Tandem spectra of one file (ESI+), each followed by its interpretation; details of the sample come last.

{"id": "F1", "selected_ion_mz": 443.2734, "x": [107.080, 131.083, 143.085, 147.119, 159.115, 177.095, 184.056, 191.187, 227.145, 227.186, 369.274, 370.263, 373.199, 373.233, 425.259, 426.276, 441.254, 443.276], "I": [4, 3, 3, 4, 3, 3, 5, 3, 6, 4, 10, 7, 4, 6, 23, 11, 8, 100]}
Precursor loses C2H2O3 to 369.274. Fragments with one fitting formula: 107.080 C3H11N2O2+. No formula scored well. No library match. Retention time: 5.6 min.

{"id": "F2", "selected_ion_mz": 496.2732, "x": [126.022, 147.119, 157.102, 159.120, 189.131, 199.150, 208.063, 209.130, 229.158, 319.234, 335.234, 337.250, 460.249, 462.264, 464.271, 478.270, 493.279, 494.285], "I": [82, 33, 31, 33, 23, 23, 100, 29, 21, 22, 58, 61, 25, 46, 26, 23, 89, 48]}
Ion C26H42NO6S+, likely [M+H-H2O]+ of C26H43NO7S; structure open. Likely class: Steroids and steroid derivatives. Estimated probability 0.73. Retention time: 4.2 min.
Ranked candidates: CC(CCC(=O)NCCS(=O)(=O)O)C1CCC2C3=CCC4CC(O)CCC4(C)C3=CC(O)C21C as [M+H]+ (in silico), p=10%; CC(CCC(=O)NCCS(=O)(=O)O)C1CCC2C3C(O)CC4CC(=O)CCC4(C)C3CC(O)C12C as [M+H-H2O]+, p=9%; something else, p=81%
Assigned peaks: 460.249: C26H38NO4S+ (loss of 2 H2O); 337.250: C24H33O+ (loss of C2H9NO5S); 335.234: C24H31O+ (loss of C2H11NO5S); 229.158: C16H21O+; 209.130: C16H17+; 208.063: C7H14NO4S+; 199.150: C12H23S+; 189.131: C10H21OS+; 159.120: C9H19S+; 157.102: C12H13+; 147.119: C8H19S+; 126.022: C2H8NO3S+

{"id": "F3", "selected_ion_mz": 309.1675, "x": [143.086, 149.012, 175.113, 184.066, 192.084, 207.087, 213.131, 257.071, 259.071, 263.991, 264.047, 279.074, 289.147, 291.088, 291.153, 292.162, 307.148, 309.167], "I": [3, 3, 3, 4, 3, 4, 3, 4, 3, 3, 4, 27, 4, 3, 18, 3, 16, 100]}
Tentative composition C15H26NaO5+. A better scan would help confirm this. Retention time: 3.3 min.

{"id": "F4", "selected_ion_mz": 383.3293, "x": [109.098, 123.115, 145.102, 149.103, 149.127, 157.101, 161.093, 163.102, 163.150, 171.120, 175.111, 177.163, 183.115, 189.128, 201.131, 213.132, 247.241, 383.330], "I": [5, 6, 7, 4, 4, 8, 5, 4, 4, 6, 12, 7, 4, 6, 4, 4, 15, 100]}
Tentative composition C27H43O+. Retention time: 9.1 min.

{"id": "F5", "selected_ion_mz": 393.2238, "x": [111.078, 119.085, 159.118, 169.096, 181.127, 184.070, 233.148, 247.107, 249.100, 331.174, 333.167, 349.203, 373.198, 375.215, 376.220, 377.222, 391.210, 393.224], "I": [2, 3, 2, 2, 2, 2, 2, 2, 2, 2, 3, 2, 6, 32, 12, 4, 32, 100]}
Tentative composition C20H34NaO6+. Estimated probability 0.66. Retention time: 4.1 min.
Ranked candidates for C20H34O6 [M+Na]+: 6-keto-PGF1a, CCCCCC(O)C=CC1C(O)CC(O)C1CC(=O)CCCCC(=O)O, p=8%; TXB2, CCCCCC(O)C=CC1OC(O)CC(O)C1CC=CCCCC(=O)O, p=3%; something else, p=89%
Assigned peaks: 393.224: C20H34NaO6+ precursor; 375.215: C20H32NaO5+ (loss of H2O); 333.167: C17H26NaO5+ (loss of C3H8O); 159.118: C12H15+; 119.085: C9H11+; 111.078: C5H12NaO+

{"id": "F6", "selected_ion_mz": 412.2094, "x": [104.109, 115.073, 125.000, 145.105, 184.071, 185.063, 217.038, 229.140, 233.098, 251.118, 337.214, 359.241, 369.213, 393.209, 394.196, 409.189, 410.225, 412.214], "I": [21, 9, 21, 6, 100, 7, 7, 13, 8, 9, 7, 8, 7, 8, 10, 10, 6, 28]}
Tentative composition C17H35NO8P+. Estimated probability 0.61. Retention time: 3.0 min.
Ranked candidates for C17H34NO8P [M+H]+: CCCCCC(=O)OC(COC(=O)CC)COP(=O)([O-])OCC[N+](C)(C)C, p=11%; CCCCC(=O)OC(COC(=O)CCC)COP(=O)([O-])OCC[N+](C)(C)C (in silico), p=4%; something else, p=85%
Assigned peaks: 394.196: C17H33NO7P+ (loss of H2O); 337.214: C16H34O5P+ (loss of CHNO3); 125.000: C2H6O4P+

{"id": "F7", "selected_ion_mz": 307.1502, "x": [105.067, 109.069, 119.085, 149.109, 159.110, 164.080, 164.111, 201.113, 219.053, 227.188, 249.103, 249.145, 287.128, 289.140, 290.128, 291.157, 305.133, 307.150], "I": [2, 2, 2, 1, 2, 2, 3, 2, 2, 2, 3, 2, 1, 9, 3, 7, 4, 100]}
Tentative composition C15H24NaO5+. A better scan would help confirm this. Retention time: 3.5 min.

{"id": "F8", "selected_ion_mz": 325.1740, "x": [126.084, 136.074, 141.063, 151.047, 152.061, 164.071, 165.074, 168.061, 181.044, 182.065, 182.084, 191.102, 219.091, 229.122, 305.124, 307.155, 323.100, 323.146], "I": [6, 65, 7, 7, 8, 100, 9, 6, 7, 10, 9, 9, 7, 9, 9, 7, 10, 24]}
Tentative composition C16H25N2O5+. This spectrum alone may not be enough to confirm it. Estimated probability 0.60. Retention time: 3.4 min.
Assigned peaks: 229.122: C15H17O2+ (loss of CH8N2O3); 191.102: C7H15N2O4+ (loss of C9H10O); 164.071: C9H10NO2+ (loss of C7H15NO3)

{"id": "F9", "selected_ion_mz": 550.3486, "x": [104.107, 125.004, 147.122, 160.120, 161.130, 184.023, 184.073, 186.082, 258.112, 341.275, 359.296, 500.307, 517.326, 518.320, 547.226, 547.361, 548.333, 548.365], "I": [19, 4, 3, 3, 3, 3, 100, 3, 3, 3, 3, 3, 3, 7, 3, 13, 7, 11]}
Tentatively the lipid PC 19:1 (C27H52NO8P, [M+H]+). Estimated probability 0.56. Retention time: 5.5 min.
Assigned peaks: 518.320: C26H49NO7P+ (loss of CH4O); 104.107: C5H14NO+

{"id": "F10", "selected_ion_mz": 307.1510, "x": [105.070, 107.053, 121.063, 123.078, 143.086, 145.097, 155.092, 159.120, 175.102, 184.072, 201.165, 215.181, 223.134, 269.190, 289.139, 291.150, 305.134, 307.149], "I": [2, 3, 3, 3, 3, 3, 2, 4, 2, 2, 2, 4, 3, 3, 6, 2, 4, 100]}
Precursor loses H2O to 289.139, C6H10O5 to 145.097. Fragments with one fitting formula: 143.086 C11H11+. No formula scored well. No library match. Retention time: 3.5 min.

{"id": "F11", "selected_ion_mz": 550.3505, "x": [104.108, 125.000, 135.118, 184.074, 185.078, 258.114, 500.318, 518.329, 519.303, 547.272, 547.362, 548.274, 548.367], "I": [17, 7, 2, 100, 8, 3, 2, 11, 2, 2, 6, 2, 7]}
Likely the lipid PC 19:1 (C27H52NO8P, [M+H]+). Estimated probability 0.71. Retention time: 5.5 min.
Assigned peaks: 518.329: C26H49NO7P+ (loss of CH4O); 125.000: C2H6O4P+; 104.108: C5H14NO+

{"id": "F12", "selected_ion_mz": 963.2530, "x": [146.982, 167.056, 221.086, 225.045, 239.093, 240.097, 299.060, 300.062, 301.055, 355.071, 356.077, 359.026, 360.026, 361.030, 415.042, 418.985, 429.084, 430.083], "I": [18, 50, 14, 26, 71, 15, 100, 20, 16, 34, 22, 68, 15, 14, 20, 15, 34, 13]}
Likely siloxane background ion. Estimated probability 0.95. Retention time: 9.0 min.

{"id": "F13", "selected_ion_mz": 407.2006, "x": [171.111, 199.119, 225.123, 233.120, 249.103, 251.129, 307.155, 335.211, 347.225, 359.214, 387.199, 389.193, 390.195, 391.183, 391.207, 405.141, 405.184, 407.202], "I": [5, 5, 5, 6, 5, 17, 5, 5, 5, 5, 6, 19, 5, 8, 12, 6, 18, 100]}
Precursor loses H2O to 389.193. No formula scored well. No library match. Retention time: 3.7 min.

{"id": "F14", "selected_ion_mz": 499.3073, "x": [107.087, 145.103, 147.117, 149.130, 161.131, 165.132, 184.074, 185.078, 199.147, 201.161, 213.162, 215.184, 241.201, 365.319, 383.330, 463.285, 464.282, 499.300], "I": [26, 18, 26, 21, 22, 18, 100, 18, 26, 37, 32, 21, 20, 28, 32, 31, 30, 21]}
Precursor loses 2 H2O to 463.285. Fragments with one fitting formula: 147.117 C11H15+, 107.087 C8H11+. No formula scored well. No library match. Retention time: 5.7 min.

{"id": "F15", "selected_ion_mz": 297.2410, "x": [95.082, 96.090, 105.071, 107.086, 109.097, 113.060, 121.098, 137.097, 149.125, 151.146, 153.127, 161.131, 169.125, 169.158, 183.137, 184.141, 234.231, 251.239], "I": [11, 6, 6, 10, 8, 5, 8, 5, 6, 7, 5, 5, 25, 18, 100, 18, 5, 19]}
Tentative composition C18H33O3+. Estimated probability 0.58. Retention time: 6.5 min.
Assigned peaks: 251.239: C17H31O+ (loss of CH2O2); 183.137: C11H19O2+ (loss of C7H14O); 169.158: C11H21O+ (loss of C7H12O2); 161.131: C12H17+ (loss of C6H16O3); 153.127: C10H17O+ (loss of C8H16O2); 151.146: C11H19+ (loss of C7H14O3); 137.097: C9H13O+ (loss of C9H20O2); 113.060: C6H9O2+ (loss of C12H24O); 107.086: C8H11+ (loss of C10H22O3); 105.071: C8H9+ (loss of C10H24O3)

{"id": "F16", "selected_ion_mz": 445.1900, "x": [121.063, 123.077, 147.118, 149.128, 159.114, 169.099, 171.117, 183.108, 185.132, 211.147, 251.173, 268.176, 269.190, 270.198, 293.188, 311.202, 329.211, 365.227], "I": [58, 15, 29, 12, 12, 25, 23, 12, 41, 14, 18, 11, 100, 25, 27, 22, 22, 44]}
Precursor loses HPO3 to 365.227. No formula scored well. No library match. Retention time: 3.6 min.

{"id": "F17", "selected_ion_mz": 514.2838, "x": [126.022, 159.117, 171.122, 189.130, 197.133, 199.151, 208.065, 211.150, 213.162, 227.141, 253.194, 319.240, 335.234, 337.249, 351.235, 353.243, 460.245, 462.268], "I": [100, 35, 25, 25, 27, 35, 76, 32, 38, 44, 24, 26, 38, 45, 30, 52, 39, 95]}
Ion C26H44NO7S+, likely [M+H]+ of C26H43NO7S; structure open. Estimated probability 0.82. Retention time: 3.9 min.
Assigned peaks: 335.234: C24H31O+ (loss of C2H13NO6S); 319.240: C24H31+ (loss of C2H13NO7S); 253.194: C19H25+; 227.141: C16H19O+; 213.162: C16H21+; 211.150: C13H23S+; 208.065: C7H14NO4S+; 199.151: C12H23S+; 197.133: C15H17+; 189.130: C10H21OS+; 159.117: C12H15+; 126.022: C2H8NO3S+

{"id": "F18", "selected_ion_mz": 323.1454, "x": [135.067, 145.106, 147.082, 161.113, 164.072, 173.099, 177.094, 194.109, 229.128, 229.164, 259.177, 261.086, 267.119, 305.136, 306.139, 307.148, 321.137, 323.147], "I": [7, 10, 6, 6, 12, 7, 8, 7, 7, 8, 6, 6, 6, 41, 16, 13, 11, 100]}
Precursor loses H2O to 305.136. No formula scored well. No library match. Retention time: 3.2 min.

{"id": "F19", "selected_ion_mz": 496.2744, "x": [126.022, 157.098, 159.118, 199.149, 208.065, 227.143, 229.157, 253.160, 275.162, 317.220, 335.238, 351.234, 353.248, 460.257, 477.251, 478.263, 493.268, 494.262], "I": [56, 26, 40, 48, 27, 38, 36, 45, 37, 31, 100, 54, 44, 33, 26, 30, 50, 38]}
Tentative composition C26H42NO6S+. Estimated probability 0.80. Retention time: 4.0 min.
Assigned peaks: 478.263: C26H40NO5S+ (loss of H2O); 275.162: C17H23O3+; 229.157: C16H21O+; 227.143: C16H19O+; 208.065: C7H14NO4S+; 199.149: C15H19+; 159.118: C12H15+; 126.022: C2H8NO3S+

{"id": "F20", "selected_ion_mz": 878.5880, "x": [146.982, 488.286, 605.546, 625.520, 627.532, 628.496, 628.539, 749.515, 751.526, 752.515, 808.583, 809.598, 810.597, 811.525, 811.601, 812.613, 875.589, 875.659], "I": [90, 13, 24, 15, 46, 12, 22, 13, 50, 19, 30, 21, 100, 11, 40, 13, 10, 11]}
Tentative composition C47H86NNaO10P+. Another ion of the same compound would help confirm this. Estimated probability 0.59. Retention time: 8.8 min.
Assigned peaks: 146.982: C2H5NaO4P+

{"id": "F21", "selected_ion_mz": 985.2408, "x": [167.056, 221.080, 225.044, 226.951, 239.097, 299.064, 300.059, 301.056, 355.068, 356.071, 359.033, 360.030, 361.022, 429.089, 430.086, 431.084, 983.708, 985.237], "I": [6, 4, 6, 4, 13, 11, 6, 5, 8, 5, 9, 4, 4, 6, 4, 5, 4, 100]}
Likely siloxane background ion. Estimated probability 0.95. Retention time: 9.2 min.

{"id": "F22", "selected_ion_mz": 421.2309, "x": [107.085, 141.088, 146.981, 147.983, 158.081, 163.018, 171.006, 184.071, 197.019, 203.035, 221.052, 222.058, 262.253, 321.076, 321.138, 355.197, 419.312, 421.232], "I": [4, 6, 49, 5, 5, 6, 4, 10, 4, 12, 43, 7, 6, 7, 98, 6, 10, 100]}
Tentatively Tri(butoxyethyl)phosphate, CCCCOCCOP(=O)(OCCOCCCC)OCCOCCCC (C18H39O7P, [M+Na]+). Retention time: 7.7 min.

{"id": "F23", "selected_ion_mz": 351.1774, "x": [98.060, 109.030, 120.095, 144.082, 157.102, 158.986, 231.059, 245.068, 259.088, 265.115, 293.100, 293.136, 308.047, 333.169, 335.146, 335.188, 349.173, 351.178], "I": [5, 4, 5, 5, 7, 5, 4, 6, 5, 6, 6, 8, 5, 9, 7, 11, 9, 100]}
Tentative composition C17H28NaO6+. Another ion of the same compound would help confirm this. Retention time: 3.2 min.

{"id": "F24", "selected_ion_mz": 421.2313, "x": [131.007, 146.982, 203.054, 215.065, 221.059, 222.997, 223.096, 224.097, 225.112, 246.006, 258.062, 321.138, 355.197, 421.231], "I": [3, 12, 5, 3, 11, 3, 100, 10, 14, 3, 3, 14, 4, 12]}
The ion is C18H39NaO7P+. A better scan would help confirm this. Retention time: 1.7 min.

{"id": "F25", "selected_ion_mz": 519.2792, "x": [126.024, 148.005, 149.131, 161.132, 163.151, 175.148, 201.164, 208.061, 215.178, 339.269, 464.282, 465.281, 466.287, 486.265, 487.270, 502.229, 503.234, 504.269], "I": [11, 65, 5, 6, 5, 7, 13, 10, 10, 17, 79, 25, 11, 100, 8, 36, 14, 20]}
Tentative composition C27H44NaO6S+. Another ion of the same compound would help confirm this. Much of the strong signal is not assigned to this ion. Retention time: 4.6 min.

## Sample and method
Source given for the study: animalia
Instrument: maXis
Preparation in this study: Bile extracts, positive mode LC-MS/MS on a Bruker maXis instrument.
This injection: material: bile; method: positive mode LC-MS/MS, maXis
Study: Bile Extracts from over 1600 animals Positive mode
Tags: Bile Acids, Animals, Bile Salts
